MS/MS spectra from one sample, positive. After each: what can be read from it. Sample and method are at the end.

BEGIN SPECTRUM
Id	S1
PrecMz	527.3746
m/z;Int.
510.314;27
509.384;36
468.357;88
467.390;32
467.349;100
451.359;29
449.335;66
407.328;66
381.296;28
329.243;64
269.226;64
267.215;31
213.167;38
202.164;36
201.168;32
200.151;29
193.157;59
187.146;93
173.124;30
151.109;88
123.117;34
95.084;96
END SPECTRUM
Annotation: Fragments with one fitting formula: 123.117 C9H15+. It comes off at 7.8 min.

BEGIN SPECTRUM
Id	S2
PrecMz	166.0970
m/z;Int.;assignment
166.096;100;C8H12N3O+ precursor
125.081;5;
124.087;22;C6H10N3+
END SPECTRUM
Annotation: C8H12N3O+; most likely C8H11N3O as [M+H]+. No structure assigned. It comes off at 8.4 min.

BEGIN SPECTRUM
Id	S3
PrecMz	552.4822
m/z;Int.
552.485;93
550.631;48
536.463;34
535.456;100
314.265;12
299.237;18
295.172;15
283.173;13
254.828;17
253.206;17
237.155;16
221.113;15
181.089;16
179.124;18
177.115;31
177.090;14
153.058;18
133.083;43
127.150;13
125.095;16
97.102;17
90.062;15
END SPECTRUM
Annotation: Ion formula probably C30H66NO7+. A better scan would help confirm this. It comes off at 8.4 min.

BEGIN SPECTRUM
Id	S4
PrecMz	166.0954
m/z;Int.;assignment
166.096;100;C6H13N3NaO+ precursor
149.088;2;
148.069;3;
125.095;5;
124.087;29;C6H10N3+
111.071;2;
107.057;4;C4H8N2Na+
103.054;3;
END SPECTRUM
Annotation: Ion formula probably C6H13N3NaO+. A better scan would help confirm this. It comes off at 8.6 min.

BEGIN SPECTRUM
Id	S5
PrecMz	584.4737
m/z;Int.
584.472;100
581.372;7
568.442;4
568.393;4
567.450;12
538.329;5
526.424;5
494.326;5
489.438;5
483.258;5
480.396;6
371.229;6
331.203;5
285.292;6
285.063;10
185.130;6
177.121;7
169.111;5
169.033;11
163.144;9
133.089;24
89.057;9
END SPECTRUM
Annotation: Ion formula probably C30H66NO9+. A better scan would help confirm this. It comes off at 7.2 min.

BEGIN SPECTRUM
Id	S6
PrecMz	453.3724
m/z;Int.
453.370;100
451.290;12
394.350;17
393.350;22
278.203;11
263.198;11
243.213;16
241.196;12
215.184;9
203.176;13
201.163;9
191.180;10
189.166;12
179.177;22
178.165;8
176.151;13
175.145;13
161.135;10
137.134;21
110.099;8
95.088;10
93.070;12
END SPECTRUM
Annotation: Ion formula probably C31H49O2+. It comes off at 8.8 min.

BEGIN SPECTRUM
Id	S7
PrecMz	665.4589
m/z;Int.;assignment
665.461;100;C36H66NaO9+ precursor
663.470;12;
507.377;2;
505.342;2;
489.340;2;
479.355;2;C25H51O8+
477.353;4;C27H50NaO5+
409.221;6;C20H34NaO7+
381.349;2;
368.125;1;
339.284;1;C19H40NaO3+
283.260;3;
272.177;1;C18H24O2+•
265.183;1;
265.150;1;
249.134;1;C11H21O6+
235.134;1;C14H19O3+
224.139;1;
211.093;2;C9H16NaO4+
197.132;1;C15H17+
190.114;1;
179.104;1;C9H16NaO2+
END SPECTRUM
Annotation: Ion formula C36H66NaO9+; adduct and structure open. Another ion of the same compound would help confirm this. It comes off at 8.1 min.

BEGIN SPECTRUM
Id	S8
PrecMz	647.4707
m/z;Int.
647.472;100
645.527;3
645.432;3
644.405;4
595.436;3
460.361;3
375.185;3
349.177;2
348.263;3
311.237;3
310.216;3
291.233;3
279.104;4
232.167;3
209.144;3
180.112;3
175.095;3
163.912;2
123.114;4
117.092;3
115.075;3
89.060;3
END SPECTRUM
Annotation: Ion formula C33H68NaO10+; adduct and structure open. Another ion of the same compound would help confirm this. It comes off at 7.5 min.

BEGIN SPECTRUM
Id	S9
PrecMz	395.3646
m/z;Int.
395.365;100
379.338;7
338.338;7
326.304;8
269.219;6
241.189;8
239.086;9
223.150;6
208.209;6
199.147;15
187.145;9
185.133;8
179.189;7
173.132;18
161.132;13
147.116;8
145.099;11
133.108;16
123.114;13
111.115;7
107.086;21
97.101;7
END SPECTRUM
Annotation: Ion formula probably C29H47+. A better scan would help confirm this. It comes off at 8.3 min.

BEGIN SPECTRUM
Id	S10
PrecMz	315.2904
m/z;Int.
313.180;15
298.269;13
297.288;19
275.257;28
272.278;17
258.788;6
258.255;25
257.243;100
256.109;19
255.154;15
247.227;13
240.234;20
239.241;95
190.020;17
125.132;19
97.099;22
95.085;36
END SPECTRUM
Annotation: Ion formula C19H39O3+; adduct and structure open. A better scan would help confirm this. Some main peaks are unassigned, so the spectrum may be mixed. It comes off at 7.8 min.

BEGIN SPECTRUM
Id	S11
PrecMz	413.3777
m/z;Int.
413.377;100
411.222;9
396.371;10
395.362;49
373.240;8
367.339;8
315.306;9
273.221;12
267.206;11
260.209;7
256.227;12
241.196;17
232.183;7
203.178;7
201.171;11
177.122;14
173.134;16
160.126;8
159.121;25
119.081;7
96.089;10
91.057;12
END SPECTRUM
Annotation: Ion formula probably C29H49O+. It comes off at 8.3 min.

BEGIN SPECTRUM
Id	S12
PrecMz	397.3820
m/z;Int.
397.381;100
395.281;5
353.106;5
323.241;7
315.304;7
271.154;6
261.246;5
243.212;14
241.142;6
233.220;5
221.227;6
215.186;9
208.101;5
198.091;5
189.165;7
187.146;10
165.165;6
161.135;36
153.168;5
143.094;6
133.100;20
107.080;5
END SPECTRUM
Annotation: Ion formula C29H49+; adduct and structure open. A better scan would help confirm this. It comes off at 8.2 min.

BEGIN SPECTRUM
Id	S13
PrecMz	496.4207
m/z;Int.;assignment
496.420;56;C26H58NO7+ precursor
493.355;6;
480.398;31;
479.395;100;C26H55O7+
461.171;6;
441.225;10;
434.321;6;
409.318;6;C21H45O7+
379.260;10;
371.270;7;
323.200;6;
285.285;16;
283.177;17;
255.217;8;
254.204;7;
205.101;7;
197.228;17;
197.111;6;
177.114;21;
133.085;20;
111.121;15;
107.047;7;
END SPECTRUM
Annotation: Ion formula probably C26H58NO7+. Another ion of the same compound would help confirm this. It comes off at 7.2 min.

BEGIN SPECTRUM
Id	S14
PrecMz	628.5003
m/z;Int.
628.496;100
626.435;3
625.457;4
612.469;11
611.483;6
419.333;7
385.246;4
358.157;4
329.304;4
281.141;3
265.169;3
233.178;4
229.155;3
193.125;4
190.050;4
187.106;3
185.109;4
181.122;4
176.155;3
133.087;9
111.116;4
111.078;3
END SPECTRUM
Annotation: Ion formula probably C32H70NO10+. A better scan would help confirm this. It comes off at 7.2 min.

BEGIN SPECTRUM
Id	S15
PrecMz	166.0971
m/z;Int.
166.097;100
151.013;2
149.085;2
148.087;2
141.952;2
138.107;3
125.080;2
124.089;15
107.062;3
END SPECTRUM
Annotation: C8H12N3O+; most likely C8H11N3O as [M+H]+. No structure assigned. It comes off at 8.7 min.

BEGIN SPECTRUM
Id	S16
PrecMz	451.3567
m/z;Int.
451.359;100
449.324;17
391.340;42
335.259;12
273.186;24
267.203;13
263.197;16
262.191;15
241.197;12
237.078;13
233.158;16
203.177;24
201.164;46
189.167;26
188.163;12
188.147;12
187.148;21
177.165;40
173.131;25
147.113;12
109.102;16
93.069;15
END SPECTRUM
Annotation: Ion formula probably C31H47O2+. Some main peaks are unassigned, so the spectrum may be mixed. It comes off at 7.9 min.

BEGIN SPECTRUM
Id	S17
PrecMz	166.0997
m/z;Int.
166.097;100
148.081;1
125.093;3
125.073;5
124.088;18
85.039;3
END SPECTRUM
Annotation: Precursor loses C2H2O to 124.088. It comes off at 8.5 min.

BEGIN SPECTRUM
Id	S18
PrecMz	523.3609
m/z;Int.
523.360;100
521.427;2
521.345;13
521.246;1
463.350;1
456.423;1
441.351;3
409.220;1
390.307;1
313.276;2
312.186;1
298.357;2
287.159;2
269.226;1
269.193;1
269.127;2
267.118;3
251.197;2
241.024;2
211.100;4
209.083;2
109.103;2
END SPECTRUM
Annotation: Ion formula probably C28H52NaO7+. A better scan would help confirm this. It comes off at 7.7 min.

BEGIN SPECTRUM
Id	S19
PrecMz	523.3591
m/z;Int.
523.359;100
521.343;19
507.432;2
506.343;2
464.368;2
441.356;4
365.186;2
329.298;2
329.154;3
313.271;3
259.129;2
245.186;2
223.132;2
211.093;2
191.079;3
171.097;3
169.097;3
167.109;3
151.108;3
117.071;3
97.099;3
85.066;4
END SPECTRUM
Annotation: Ion formula C28H52NaO7+; adduct and structure open. A better scan would help confirm this. It comes off at 7.6 min.

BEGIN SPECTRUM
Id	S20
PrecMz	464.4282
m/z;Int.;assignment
449.424;12;
448.415;25;
447.405;100;C26H55O5+
407.286;7;
404.386;6;
403.379;11;C24H51O4+
403.319;7;
393.185;7;
323.176;10;
273.126;13;
263.118;9;
255.052;7;
248.966;8;
239.261;3;
197.133;8;
195.120;22;
165.167;11;
153.884;10;
151.089;7;
150.095;6;
133.086;18;
99.115;9;
END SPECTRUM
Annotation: C26H58NO5+; most likely C26H54O5 as [M+NH4]+. No structure assigned. It comes off at 8.4 min.
Ranked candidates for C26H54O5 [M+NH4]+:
  2-[2-[2-(2-octadecoxyethoxy)ethoxy]ethoxy]ethanol, CCCCCCCCCCCCCCCCCCOCCOCCOCCOCCO: 0.39
  something else: 0.61

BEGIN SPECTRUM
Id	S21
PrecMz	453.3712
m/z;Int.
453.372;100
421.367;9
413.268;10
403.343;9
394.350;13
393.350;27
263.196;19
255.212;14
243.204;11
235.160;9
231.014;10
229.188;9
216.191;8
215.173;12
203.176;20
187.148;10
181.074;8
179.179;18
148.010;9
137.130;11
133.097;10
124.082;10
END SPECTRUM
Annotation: Ion formula C31H49O2+; adduct and structure open. A better scan would help confirm this. It comes off at 8.7 min.

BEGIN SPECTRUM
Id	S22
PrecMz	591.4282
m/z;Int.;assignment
591.429;13;C35H59O7+ precursor
589.419;9;
554.358;2;
490.359;3;
430.371;3;
429.365;8;
413.364;3;
412.360;24;
411.458;2;
411.360;100;C29H47O+
393.376;3;
393.341;3;
293.173;2;
282.274;2;
275.274;3;
269.211;3;
163.152;2;
159.079;3;
107.049;2;
103.070;3;
99.045;3;
97.100;2;
END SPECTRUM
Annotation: C35H59O7+; most likely C35H58O7 as [M+H]+. No structure assigned. It comes off at 7.1 min.
Ranked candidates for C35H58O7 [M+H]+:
  CCC(CCC(C)C1CCC2C3C(=O)C=C4CC(OC5OC(CO)C(O)C(O)C5O)CCC4(C)C3CCC12C)C(C)C: 0.45
  something else: 0.55

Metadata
Sample origin: Homo sapiens
MS platform: maXis
Study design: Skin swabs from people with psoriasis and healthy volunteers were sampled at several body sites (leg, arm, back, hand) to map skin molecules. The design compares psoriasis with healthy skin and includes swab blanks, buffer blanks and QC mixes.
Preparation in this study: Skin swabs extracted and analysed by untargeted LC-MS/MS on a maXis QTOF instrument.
Run details: material: skin swab; clinical group: healthy
Dataset: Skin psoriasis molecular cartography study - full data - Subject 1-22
Keywords: Skin, Psoriasis
MassIVE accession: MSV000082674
